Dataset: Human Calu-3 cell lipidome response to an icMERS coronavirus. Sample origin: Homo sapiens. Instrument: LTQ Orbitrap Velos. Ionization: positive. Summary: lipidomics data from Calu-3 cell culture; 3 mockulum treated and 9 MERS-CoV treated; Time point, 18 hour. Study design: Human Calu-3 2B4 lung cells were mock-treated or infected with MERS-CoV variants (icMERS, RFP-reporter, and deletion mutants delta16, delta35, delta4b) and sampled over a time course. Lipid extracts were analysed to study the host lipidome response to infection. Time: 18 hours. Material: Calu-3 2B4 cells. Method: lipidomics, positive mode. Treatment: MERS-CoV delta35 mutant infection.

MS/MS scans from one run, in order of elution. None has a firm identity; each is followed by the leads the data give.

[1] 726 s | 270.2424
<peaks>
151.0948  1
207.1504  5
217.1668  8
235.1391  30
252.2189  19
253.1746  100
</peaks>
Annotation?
Ion formula C16H32NO2+; adduct and structure open. Much of the strong signal is not assigned to this ion.

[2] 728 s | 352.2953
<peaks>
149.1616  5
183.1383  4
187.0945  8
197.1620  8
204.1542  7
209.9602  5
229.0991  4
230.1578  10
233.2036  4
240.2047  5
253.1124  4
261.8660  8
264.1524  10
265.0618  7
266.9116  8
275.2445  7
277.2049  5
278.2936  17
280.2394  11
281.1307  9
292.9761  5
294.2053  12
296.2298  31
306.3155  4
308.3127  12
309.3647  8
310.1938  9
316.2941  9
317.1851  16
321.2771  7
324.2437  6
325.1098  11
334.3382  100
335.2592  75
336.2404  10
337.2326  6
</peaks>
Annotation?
Tentative composition C20H38N3O2+. This scan alone may not settle the call. Much of the strong signal is not assigned to this ion.

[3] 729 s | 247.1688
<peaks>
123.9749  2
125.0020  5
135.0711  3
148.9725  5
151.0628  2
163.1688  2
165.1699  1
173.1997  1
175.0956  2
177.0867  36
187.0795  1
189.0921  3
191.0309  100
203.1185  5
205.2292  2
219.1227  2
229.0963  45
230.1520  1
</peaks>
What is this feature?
Ion formula C16H23O2+; adduct and structure open. This scan alone may not settle the call. Much of the strong signal is not assigned to this ion.

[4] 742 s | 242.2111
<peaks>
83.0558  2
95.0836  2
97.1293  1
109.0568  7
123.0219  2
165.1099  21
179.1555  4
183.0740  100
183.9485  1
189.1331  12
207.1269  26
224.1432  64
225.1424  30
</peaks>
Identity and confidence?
Ion formula C14H28NO2+; adduct and structure open. This scan alone may not settle the call. Much of the strong signal is not assigned to this ion.

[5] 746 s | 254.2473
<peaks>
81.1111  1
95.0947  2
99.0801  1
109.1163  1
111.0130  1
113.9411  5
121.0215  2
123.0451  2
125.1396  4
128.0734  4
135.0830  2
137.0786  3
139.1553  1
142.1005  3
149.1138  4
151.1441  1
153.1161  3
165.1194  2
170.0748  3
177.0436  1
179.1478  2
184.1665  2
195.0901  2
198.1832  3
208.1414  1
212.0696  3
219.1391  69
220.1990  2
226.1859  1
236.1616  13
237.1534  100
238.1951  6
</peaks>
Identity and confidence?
Ion formula C16H32NO+; adduct and structure open. This scan alone may not settle the call. Much of the strong signal is not assigned to this ion.

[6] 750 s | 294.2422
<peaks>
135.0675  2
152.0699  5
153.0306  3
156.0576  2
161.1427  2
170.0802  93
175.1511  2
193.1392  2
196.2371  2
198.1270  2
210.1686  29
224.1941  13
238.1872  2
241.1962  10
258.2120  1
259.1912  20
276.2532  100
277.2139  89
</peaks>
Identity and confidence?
Tentative composition C18H32NO2+. Much of the strong signal is not assigned to this ion.

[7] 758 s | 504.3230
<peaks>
319.1092  6 "C17H20O4P+"
375.1722  100 "C21H28O4P+"
431.2345  66 "C25H36O4P+"
487.2975  19 "C29H44O4P+"
</peaks>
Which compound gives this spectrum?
Tentative composition C29H47NO4P+.
Ranked candidates for C29H43O4P [M+NH4]+: CC(C)(C)c1cc2c(c(C(C)(C)C)c1)OP(=O)(O)Oc1c(cc(C(C)(C)C)cc1C(C)(C)C)C2 (47%); something else (53%)

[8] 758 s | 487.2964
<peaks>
263.0457  1
319.1090  17 "C17H20O4P+"
375.1719  100 "C21H28O4P+"
431.2343  14 "C25H36O4P+"
</peaks>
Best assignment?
[M+H]+ of C29H43O4P; best candidate, uncertain: CC(C)(C)c1cc2c(c(C(C)(C)C)c1)OP(=O)(O)Oc1c(cc(C(C)(C)C)cc1C(C)(C)C)C2. Class: Organic phosphoric acids and derivatives.
Ranked candidates for C29H43O4P [M+H]+: CC(C)(C)c1cc2c(c(C(C)(C)C)c1)OP(=O)(O)Oc1c(cc(C(C)(C)C)cc1C(C)(C)C)C2 (54%); CC(C)(C)c1ccc2c(C(C)(C)C)c1Cc1c(C(C)(C)C)ccc(c1C(C)(C)C)OP(=O)(O)O2 (4%); COP1(=O)Oc2c(cc(C(C)(C)C)cc2C(C)(C)C)-c2cc(C(C)(C)C)cc(C(C)(C)C)c2O1 (4%); CC(C)(C)c1cc2c(c(C(C)(C)C)c1)Cc1c(cc(C(C)(C)C)cc1C(C)(C)C)OP(=O)(O)O2 (4%); something else (34%)
